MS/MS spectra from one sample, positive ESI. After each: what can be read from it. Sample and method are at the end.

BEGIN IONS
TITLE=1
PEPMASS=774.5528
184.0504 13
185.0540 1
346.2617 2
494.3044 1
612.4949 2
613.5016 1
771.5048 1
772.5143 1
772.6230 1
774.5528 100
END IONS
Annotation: Likely the lipid HexCer 37:4;O3 (C43H77NO9, [M+Na]+). This scan alone may not settle the call. Confidence 0.78. RT = 560 s.
Annotated peaks: m/z 774.5528 precursor; m/z 612.4949 C37H67NNaO4+; m/z 184.0504 C10H9NaO2+•

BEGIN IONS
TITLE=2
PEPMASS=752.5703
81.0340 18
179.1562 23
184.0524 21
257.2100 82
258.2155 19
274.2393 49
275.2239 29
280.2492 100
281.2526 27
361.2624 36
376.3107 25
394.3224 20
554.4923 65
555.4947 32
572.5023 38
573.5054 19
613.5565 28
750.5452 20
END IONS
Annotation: Ion formula probably C43H78NO9+. RT = 562 s

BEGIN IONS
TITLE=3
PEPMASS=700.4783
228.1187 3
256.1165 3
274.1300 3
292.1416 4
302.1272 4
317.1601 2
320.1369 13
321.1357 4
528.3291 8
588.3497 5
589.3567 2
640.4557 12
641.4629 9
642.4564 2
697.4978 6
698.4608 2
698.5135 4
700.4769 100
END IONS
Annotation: Ion formula probably C41H66NO8+. This scan alone may not settle the call. RT = 569 s

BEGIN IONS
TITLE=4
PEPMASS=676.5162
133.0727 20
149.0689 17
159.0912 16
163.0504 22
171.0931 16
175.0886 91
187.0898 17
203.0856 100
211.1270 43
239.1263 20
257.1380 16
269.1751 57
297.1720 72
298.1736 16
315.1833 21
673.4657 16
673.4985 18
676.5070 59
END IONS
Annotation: By mass alone: 159.0912 C10H11N2+. Formula: undetermined. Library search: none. RT = 570 s

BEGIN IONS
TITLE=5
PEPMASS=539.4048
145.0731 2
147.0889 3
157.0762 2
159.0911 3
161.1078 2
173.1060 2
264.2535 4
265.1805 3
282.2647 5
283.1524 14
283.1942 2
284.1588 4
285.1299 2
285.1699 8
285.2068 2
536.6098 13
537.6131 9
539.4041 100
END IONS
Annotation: By mass alone: 161.1078 C10H13N2+, 159.0911 C10H11N2+, 157.0762 C10H9N2+. Formula: undetermined. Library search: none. RT = 579 s

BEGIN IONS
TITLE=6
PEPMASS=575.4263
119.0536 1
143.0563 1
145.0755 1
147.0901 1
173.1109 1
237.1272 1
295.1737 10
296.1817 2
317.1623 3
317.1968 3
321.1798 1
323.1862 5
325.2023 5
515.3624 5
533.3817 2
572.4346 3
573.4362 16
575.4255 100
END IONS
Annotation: By mass alone: 145.0755 C9H9N2+. Formula: undetermined. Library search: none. RT = 582 s

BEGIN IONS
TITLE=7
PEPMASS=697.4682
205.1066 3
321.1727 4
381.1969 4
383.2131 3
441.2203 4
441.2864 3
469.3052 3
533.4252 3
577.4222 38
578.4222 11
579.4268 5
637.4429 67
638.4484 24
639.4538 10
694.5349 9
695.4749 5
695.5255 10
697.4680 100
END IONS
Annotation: Ion formula probably C40H66NaO8+. This scan alone may not settle the call. Confidence 0.71. RT = 585 s.
Annotated peaks: m/z 697.4680 precursor; m/z 637.4429 C38H62NaO6+ loss of C2H4O2; m/z 577.4222 C36H58NaO4+; m/z 205.1066 C9H17O5+

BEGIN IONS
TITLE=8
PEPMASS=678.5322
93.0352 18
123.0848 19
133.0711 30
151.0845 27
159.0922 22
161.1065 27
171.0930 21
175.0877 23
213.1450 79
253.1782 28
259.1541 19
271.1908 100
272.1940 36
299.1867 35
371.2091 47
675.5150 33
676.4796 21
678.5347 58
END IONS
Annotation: By mass alone: 159.0922 C10H11N2+. Formula: undetermined. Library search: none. RT = 586 s

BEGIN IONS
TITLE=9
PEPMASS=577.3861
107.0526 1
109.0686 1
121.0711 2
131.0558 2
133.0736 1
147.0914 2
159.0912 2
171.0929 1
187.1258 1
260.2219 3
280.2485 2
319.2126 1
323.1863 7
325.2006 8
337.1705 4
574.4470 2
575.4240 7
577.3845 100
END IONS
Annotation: By mass alone: 159.0912 C10H11N2+, 147.0914 C9H11N2+. Formula: undetermined. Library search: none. RT = 589 s

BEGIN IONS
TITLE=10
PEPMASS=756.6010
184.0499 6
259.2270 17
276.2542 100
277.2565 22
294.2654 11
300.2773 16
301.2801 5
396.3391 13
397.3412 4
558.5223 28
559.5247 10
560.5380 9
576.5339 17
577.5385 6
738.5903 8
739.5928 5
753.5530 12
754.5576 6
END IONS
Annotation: Ion formula probably C43H82NO9+. This scan alone may not settle the call. Confidence 0.73. RT = 592 s.
Annotated peaks: m/z 738.5903 C43H80NO8+ loss of H2O; m/z 576.5339 C37H70NO3+; m/z 560.5380 C37H70NO2+; m/z 396.3391 C28H44O+•; m/z 276.2542 C15H34NO3+; m/z 259.2270 C15H31O3+

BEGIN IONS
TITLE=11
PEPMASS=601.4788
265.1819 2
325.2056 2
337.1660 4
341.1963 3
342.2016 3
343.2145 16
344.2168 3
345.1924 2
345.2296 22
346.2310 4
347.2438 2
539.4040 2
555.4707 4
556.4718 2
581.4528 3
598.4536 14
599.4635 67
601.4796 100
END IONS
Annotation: Formula candidates: C33H65N2O7+ (48% of fragment height). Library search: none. RT = 593 s

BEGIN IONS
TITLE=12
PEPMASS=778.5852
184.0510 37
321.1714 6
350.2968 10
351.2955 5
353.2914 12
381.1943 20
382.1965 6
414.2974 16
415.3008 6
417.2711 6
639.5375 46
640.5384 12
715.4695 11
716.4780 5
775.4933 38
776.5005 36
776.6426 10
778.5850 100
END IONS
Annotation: Ion formula probably C43H81NNaO9+. This ion alone may not settle the call. RT = 595 s

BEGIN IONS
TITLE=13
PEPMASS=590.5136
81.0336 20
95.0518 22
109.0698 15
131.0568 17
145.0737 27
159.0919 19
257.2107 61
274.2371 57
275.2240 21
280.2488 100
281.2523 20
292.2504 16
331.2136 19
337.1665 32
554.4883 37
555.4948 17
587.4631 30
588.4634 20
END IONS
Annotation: By mass alone: 159.0919 C10H11N2+, 81.0336 C5H5O+. Formula: undetermined. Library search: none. RT = 602 s

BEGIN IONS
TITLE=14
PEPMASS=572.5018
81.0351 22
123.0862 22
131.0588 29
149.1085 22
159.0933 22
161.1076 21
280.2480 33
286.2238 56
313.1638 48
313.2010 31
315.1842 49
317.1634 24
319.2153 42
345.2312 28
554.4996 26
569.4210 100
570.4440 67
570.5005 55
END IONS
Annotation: By mass alone: 161.1076 C10H13N2+. Formula: undetermined. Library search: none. RT = 604 s

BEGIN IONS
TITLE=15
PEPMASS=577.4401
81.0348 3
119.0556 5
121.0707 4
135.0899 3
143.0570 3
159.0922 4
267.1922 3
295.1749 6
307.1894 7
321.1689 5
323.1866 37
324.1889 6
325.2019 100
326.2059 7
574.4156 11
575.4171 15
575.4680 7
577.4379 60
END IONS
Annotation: Formula: undetermined. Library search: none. RT = 610 s

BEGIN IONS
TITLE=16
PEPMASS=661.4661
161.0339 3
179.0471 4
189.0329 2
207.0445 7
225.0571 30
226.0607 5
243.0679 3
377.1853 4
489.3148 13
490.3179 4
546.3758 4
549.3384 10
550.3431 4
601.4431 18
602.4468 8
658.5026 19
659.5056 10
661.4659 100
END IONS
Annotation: Ion formula probably C37H66NaO8+. RT = 613 s

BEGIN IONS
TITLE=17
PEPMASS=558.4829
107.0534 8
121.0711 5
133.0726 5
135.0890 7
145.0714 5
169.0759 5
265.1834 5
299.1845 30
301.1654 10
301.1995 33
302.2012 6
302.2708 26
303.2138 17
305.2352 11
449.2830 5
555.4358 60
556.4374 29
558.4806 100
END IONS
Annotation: Formula: undetermined. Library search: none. RT = 615 s

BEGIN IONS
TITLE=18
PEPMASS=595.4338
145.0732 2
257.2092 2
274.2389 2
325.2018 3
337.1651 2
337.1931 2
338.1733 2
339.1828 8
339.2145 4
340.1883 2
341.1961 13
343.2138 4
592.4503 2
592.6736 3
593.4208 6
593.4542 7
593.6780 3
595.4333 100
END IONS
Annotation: Formula: undetermined. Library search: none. RT = 618 s

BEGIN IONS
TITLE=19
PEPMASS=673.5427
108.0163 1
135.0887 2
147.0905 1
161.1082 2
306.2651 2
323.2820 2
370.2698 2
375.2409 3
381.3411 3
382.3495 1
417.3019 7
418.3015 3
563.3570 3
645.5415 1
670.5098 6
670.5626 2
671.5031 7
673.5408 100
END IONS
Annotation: Ion formula probably C42H73O6+. This scan alone may not settle the call. RT = 627 s

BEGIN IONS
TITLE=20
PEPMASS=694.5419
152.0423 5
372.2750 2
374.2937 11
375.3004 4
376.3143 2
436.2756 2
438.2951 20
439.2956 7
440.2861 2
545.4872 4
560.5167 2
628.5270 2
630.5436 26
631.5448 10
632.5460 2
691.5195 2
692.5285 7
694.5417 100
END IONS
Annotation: Likely inorganic or metal-containing ion. This scan alone may not settle the call. Confidence 0.69. RT = 633 s

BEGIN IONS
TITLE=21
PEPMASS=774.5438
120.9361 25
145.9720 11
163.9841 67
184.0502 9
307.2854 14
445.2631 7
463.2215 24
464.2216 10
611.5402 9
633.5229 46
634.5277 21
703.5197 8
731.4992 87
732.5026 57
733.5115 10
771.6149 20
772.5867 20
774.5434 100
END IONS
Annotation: Ion formula probably C45H77NO7P+. This scan alone may not settle the call. RT = 655 s

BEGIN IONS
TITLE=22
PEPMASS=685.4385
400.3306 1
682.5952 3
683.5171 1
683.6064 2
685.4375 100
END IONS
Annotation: Ion formula probably C42H63NaO4P+. This ion alone may not settle the call. RT = 658 s

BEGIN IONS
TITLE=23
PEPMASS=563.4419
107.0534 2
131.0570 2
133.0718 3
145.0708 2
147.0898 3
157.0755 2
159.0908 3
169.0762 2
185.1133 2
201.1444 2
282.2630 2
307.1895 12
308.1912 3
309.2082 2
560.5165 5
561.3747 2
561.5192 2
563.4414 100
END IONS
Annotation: By mass alone: 157.0755 C10H9N2+. Formula: undetermined. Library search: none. RT = 662 s

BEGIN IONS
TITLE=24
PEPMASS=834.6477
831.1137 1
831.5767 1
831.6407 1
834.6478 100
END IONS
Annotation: Ion formula probably C47H89NNaO9+. This ion alone may not settle the call. RT = 669 s

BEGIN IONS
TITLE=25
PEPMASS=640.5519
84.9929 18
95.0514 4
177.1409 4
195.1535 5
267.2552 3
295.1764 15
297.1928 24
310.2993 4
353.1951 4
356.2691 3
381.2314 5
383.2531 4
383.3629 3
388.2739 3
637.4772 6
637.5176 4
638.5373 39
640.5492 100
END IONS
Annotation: Formula: undetermined. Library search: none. RT = 671 s

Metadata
Organism: Sarcophyton glaucum
Acquired on: maXis
Material: soft coral crude extract
Setting: Peleliu
Strain: S. glaucum clade F
Latitude and longitude as deposited: 6.98 N, 134.22 E
Method: C18 reverse phase, ESI positive, maXis
Extract: dichloromethane-methanol (1:1)
Title: Sarcophyton coral samples from Palau
Tags: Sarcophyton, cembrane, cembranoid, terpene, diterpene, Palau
